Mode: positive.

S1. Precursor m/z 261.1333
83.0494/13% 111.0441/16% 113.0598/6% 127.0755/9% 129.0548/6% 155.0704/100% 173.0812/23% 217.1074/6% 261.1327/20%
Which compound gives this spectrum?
Reads as magnesium adduct ion (MgC12H19N3O2+). tR 3.6 min.

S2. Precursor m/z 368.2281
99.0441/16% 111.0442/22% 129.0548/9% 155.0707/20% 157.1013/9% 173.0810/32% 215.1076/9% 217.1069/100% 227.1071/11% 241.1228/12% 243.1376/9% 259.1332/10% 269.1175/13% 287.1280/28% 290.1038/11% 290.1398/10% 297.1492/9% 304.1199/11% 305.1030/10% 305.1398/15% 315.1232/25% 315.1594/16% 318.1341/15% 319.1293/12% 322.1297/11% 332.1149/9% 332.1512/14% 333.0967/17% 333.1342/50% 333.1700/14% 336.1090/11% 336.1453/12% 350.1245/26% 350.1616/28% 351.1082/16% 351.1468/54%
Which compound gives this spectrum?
C16H34NO8+; most likely C16H30O8 as [M+NH4]+. No structure assigned. Some main peaks are unassigned, so the spectrum may be mixed. tR 4.1 min.

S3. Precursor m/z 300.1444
89.0599/25%(C4H9O2+) 107.0855/14%(C8H11+) 119.0857/15%(C9H11+) 121.1013/12%(C9H13+) 133.1011/15%(C10H13+) 135.0804/13%(C9H11O+) 147.1168/13%(C11H15+) 149.0235/97%(C8H5O3+) 149.0966/12%(C10H13O+) 150.0269/100% 159.0809/12%(C11H11O+) 161.0964/13%(C11H13O+) 175.1118/14%(C12H15O+) 177.0912/19%(C11H13O2+) 179.1065/13%(C11H15O2+) 191.1068/27%(C12H15O2+) 193.0496/13% 194.0531/23% 205.0866/20%(C12H13O3+ (loss of C2H9NO3)) 205.1224/12%(C13H17O2+ (loss of CH5NO4)) 208.0965/24%(C11H14NO3+ (loss of C3H8O3)) 219.1020/43%(C13H15O3+ (loss of CH7NO3)) 219.1372/17% 222.1122/18%(C12H16NO3+ (loss of C2H6O3)) 223.0971/13%(C12H15O4+ (loss of C2H7NO2)) 237.1123/46%(C13H17O4+ (loss of CH5NO2)) 240.1234/15%(C12H18NO4+ (loss of C2H4O2)) 247.0983/32% 247.1349/32% 250.1098/14% 265.1092/78% 265.1453/43% 268.1202/29% 282.1367/25% 283.1196/72% 283.1546/18%
Identity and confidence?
Tentative composition C14H22NO6+. tR 4.5 min.

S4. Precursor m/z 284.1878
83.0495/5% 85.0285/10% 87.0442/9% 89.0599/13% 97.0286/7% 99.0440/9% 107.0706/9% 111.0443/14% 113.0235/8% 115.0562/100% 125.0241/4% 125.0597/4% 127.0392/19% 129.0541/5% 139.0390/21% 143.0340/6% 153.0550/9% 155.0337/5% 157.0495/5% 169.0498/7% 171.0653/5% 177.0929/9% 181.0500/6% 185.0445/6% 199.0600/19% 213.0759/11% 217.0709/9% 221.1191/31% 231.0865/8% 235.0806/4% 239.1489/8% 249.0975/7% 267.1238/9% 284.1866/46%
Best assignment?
Low-mass fragments fit 169.0498 C8H9O4+, 153.0550 C8H9O3+, 127.0392 C6H7O3+, 111.0443 C6H7O2+, 107.0706 C4H11O3+, 97.0286 C5H5O2+, 89.0599 C4H9O2+, 87.0442 C4H7O2+, 83.0495 C5H7O+. tR 0.8 min.

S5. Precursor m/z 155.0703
79.0544/5%(C6H7+ (loss of C2H4O3)) 81.0701/15%(C6H9+ (loss of C2H2O3)) 83.0493/16%(C5H7O+ (loss of C3H4O2)) 85.0649/6%(C5H9O+ (loss of C3H2O2)) 91.0543/3%(C7H7+ (loss of CH2O2 + H2O)) 93.0700/8%(C7H9+ (loss of CH2O3)) 95.0492/37%(C6H7O+ (loss of C2H4O2)) 95.0856/47% 97.0649/8%(C6H9O+ (loss of C2H2O2)) 99.0441/27%(C5H7O2+ (loss of C3H4O)) 109.0649/19%(C7H9O+ (loss of CH2O2)) 109.1013/38% 111.0441/12%(C6H7O2+ (loss of C2H4O)) 111.0805/17%(C7H11O+ (loss of CO2)) 112.0520/6% 113.0597/14%(C6H9O2+ (loss of C2H2O)) 119.0855/5% 123.0443/4%(C7H7O2+ (loss of CH4O)) 127.0754/20%(C7H11O2+ (loss of CO)) 129.0547/4%(C6H9O3+ (loss of C2H2)) 137.0599/32%(C8H9O2+ (loss of H2O)) 137.0962/74% 155.0704/100%(precursor)
Which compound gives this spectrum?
The ion is C8H11O3+. Possibly formed in the source. tR 3.6 min.

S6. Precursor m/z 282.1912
81.0701/27%(C6H9+) 83.0494/30%(C5H7O+) 83.0858/52%(C6H11+) 89.0599/55%(C4H9O2+) 93.0700/20%(C7H9+) 95.0856/40%(C7H11+) 97.0287/23%(C5H5O2+) 97.0650/30%(C6H9O+) 97.1014/44%(C7H13+) 100.0757/20%(C5H10NO+) 107.0704/100%(C4H11O3+) 107.0856/25%(C8H11+) 109.1014/25%(C8H13+) 113.0599/32%(C6H9O2+) 121.1012/26%(C9H13+) 127.0394/29%(C6H7O3+) 135.1169/34%(C10H15+) 141.0547/24%(C7H9O3+) 149.1329/21%(C11H17+) 155.0342/21% 169.0499/49% 197.0448/66% 215.0557/51% 222.1127/21% 229.0712/23% 236.0931/20% 236.1266/30% 237.1245/45% 246.1324/42% 247.2423/39% 250.0711/26% 264.0850/45% 264.1201/99% 264.1609/26% 265.1191/60% 265.2528/31%
Best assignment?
Tentative composition C12H28NO6+. Another ion of the same compound would help confirm this. tR 1.7 min.

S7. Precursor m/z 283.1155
105.0699/5%(C8H9+) 107.0857/5%(C8H11+) 109.0649/4%(C7H9O+) 119.0856/5%(C9H11+) 121.1014/4%(C9H13+) 123.0805/4%(C8H11O+) 133.1013/5%(C10H13+) 135.0806/5%(C9H11O+) 145.1014/4%(C11H13+) 149.0963/5%(C10H13O+) 159.0807/4%(C11H11O+) 159.1170/5% 161.0963/4%(C11H13O+) 163.0755/8%(C10H11O2+) 163.1119/14%(C11H15O+) 173.0961/4% 175.0506/5% 177.0911/7%(C11H13O2+) 181.0864/5%(C10H13O3+) 181.1223/4%(C11H17O2+) 191.0701/6%(C11H11O3+ (loss of CH9NaO3)) 191.1067/6%(C12H15O2+ (loss of H5NaO4)) 205.0862/9%(C12H13O3+ (loss of H7NaO3)) 205.1221/6% 209.0809/11%(C11H13O4+ (loss of CH7NaO2)) 219.1020/7% 219.1374/4% 223.0956/5% 233.0808/4% 237.1116/4% 247.1332/7% 251.0899/4%(C11H16NaO5+ (loss of CH4O)) 265.1071/5% 265.1438/9% 266.1400/6% 283.1154/100%(precursor)
What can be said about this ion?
Tentative composition C12H20NaO6+. tR 5.1 min.

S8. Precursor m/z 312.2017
75.0444/34%(C3H7O2+) 83.0492/30%(C5H7O+) 85.0283/32%(C4H5O2+) 87.0443/35%(C4H7O2+) 89.0599/27%(C4H9O2+) 97.0285/31%(C5H5O2+) 99.0441/31%(C5H7O2+) 101.0597/42%(C5H9O2+) 107.0703/43%(C4H11O3+) 111.0442/54%(C6H7O2+) 113.0603/24%(C6H9O2+) 115.0389/33%(C5H7O3+) 125.0597/66%(C7H9O2+) 127.0388/48%(C6H7O3+) 129.0551/25%(C6H9O3+) 135.0445/25%(C8H7O2+) 139.0393/74%(C7H7O3+) 153.0547/49%(C8H9O3+) 155.0347/29%(C7H7O4+) 167.0339/38% 169.0495/65%(C8H9O4+) 181.0497/73% 185.0440/35% 199.0600/47% 209.0454/25% 227.0563/38% 227.0926/24% 241.0694/45% 245.0655/100% 248.0934/25% 259.0806/33% 267.1365/28% 294.0995/52% 294.1431/43% 294.1697/36% 295.1274/64%
Best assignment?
Tentative composition C13H30NO7+. Another ion of the same compound would help confirm this. tR 1.6 min.

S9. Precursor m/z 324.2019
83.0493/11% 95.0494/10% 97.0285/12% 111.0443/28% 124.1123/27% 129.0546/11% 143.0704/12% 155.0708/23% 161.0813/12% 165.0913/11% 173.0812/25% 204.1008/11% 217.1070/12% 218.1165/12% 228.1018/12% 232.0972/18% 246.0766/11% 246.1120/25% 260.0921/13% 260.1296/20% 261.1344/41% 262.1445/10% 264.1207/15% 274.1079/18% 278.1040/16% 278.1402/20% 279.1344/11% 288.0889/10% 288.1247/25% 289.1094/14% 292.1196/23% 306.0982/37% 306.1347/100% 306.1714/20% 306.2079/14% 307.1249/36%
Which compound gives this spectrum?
Tentative composition C14H30NO7+. Another ion of the same compound would help confirm this. tR 3.9 min.

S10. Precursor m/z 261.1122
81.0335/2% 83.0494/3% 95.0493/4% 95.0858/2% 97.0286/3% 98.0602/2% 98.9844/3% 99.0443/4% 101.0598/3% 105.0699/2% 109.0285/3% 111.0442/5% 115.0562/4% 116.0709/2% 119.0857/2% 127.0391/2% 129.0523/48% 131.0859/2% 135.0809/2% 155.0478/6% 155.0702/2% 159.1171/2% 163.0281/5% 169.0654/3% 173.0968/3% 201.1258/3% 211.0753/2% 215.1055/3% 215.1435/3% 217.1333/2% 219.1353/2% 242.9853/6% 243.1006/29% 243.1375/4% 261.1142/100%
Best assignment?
Neutral losses: H2O to 243.1006. Low-mass fragments fit 111.0442 C6H7O2+, 109.0285 C6H5O2+, 101.0598 C5H9O2+, 99.0443 C5H7O2+, 97.0286 C5H5O2+, 95.0858 C7H11+, 95.0493 C6H7O+, 83.0494 C5H7O+. tR 0.8 min.

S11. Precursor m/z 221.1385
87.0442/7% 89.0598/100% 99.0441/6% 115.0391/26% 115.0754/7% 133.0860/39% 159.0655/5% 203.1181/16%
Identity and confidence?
Tentative formulas, best first: C10H21O5+ (score 0.62, explains 64%). If right, neutral C10H20O5, [M+H]+. If C10H21O5+: fragments: 159.0655 C7H11O4+, 133.0860 C6H13O3+, 115.0754 C6H11O2+, 115.0391 C5H7O3+, 99.0441 C5H7O2+, 89.0598 C4H9O2+, 87.0442 C4H7O2+. tR 3.2 min.

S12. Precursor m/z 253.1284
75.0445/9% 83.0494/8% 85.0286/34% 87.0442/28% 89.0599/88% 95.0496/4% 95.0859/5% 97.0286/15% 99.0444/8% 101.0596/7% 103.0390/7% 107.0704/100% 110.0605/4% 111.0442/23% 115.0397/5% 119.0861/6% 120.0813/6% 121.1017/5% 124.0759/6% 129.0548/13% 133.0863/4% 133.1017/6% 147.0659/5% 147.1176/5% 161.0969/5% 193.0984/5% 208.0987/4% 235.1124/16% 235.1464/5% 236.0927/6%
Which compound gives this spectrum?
Neutral losses: C6H10O4 to 107.0704. Tentative formulas, best first: C10H21O7+ (score 0.87, explains 85%). If right, neutral C10H20O7, [M+H]+. If C10H21O7+: assigned ions: 147.0659 C6H11O4+, 133.0863 C6H13O3+, 129.0548 C6H9O3+, 121.1017 C9H13+, 119.0861 C9H11+, 115.0397 C5H7O3+, 111.0442 C6H7O2+, 107.0704 C4H11O3+, 103.0390 C4H7O3+, 101.0596 C5H9O2+, 99.0444 C5H7O2+, 97.0286 C5H5O2+, 95.0859 C7H11+, 95.0496 C6H7O+, 89.0599 C4H9O2+, 87.0442 C4H7O2+, 85.0286 C4H5O2+, 83.0494 C5H7O+, 75.0445 C3H7O2+. tR 1.1 min.

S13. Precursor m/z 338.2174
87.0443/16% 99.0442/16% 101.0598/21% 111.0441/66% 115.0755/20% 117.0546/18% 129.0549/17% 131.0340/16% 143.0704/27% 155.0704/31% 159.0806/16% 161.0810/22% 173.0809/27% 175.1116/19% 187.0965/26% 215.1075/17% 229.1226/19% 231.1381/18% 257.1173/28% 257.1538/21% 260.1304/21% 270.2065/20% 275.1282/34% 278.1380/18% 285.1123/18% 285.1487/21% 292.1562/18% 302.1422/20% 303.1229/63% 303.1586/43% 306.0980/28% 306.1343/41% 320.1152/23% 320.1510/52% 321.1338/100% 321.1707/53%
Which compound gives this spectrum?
Tentative composition C15H32NO7+. This spectrum alone may not be enough to confirm it. tR 5.3 min.

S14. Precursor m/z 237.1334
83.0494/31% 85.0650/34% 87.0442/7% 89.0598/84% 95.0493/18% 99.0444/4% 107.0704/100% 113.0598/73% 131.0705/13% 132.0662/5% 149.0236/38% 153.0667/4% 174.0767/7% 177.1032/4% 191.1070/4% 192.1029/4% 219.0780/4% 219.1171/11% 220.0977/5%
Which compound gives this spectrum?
Tentative formulas, best first: C10H21O6+ (score 0.64, explains 64%). If right, neutral C10H20O6, [M+H]+. If C10H21O6+: peaks explained: 131.0705 C6H11O3+, 113.0598 C6H9O2+, 107.0704 C4H11O3+, 99.0444 C5H7O2+, 95.0493 C6H7O+, 89.0598 C4H9O2+, 87.0442 C4H7O2+, 85.0650 C5H9O+, 83.0494 C5H7O+. tR 1.5 min.

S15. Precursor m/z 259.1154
83.0493/2%(C5H7O+) 84.0445/1% 86.0601/1% 93.0699/2%(C7H9+) 95.0493/2%(C6H7O+) 95.0855/1%(C7H11+) 98.0604/1% 100.1120/1% 105.0702/1%(C8H9+) 109.0650/1%(C7H9O+) 110.0602/2% 111.0437/3%(C6H7O2+) 112.0758/19% 113.0600/2%(C6H9O2+) 114.0915/1% 121.0651/1%(C8H9O+) 125.0598/3%(C7H9O2+) 126.0552/2% 128.0707/1% 129.0524/17%(C4H10NaO3+) 130.0865/1% 139.0390/1%(C7H7O3+) 139.0751/1%(C8H11O2+) 149.0598/2%(C9H9O2+) 152.0706/1% 153.0545/2%(C8H9O3+) 177.0911/1% 181.0850/1% 185.0948/1% 199.1089/2% 200.0927/1% 213.1267/1% 231.1343/1% 241.1210/2% 242.1756/1% 259.1155/100%(precursor)
Best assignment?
The ion is C10H20NaO6+. Another ion of the same compound would help confirm this. tR 1.4 min.

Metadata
Source given for the study: environmental samples
Mass spectrometer: Q Exactive
Preparation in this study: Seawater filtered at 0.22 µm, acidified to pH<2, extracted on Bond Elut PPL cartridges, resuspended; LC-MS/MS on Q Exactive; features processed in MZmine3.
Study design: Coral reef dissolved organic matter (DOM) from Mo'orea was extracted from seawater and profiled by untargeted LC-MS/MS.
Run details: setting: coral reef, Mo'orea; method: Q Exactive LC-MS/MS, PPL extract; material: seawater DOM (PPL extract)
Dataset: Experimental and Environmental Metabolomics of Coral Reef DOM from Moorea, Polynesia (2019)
